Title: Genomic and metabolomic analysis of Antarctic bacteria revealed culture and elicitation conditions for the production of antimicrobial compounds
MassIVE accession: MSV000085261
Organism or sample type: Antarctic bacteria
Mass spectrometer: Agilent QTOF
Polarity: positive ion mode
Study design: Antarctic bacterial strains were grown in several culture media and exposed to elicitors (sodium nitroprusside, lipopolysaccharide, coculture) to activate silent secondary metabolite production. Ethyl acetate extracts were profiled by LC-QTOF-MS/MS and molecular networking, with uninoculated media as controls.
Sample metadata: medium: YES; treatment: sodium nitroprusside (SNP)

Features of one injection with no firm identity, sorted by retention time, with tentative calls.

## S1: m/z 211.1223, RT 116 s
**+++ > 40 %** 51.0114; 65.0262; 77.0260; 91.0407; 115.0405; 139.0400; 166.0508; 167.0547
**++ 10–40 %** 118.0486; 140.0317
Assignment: Tentative composition C14H15N2+. This scan alone may not settle the call.

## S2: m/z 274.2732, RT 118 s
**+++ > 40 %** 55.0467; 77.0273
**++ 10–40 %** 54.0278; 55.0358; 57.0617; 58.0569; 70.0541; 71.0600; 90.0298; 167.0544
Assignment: Tentative composition C16H36NO2+. Some main peaks are unassigned, so the spectrum may be mixed.

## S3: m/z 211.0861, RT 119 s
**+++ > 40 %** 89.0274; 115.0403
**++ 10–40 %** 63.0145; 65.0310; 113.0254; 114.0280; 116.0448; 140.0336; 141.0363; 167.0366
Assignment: Tentative composition C13H11N2O+. This scan alone may not settle the call.

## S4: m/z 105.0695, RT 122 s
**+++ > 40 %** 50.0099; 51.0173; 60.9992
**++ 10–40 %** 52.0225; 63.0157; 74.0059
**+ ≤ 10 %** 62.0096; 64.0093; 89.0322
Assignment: Ion formula C8H9+; adduct and structure open. Some main peaks are unassigned, so the spectrum may be mixed.

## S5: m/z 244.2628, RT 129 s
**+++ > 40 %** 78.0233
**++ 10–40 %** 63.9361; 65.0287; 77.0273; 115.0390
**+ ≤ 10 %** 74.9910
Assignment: Tentative composition C15H34NO+. This scan alone may not settle the call. Some main peaks are unassigned, so the spectrum may be mixed.

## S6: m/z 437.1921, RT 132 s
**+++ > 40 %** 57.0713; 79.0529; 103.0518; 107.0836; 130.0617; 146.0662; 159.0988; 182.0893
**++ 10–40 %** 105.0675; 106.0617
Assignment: Tentative composition C24H30NaO6+. This scan alone may not settle the call.
Peak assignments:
57.0713 C4H9+
Candidates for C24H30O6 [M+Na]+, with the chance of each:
Eplerenone, COC(=O)C1CC2=CC(=O)CCC2(C)C23OC2CC2(C)C(CCC24CCC(=O)O4)C13 (0.24)
other (0.76)

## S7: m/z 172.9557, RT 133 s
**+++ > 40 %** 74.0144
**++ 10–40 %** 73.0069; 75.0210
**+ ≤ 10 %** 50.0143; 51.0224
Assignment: Ranked ion formulas (unconfirmed): C7H3Cl2O+, score 0.52.

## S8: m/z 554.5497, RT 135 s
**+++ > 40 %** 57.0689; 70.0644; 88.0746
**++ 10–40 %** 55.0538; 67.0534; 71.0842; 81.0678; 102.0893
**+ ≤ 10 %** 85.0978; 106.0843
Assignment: Tentative composition C35H72NO3+.
Peak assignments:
71.0842 C5H11+
67.0534 C5H7+
57.0689 C4H9+
55.0538 C4H7+
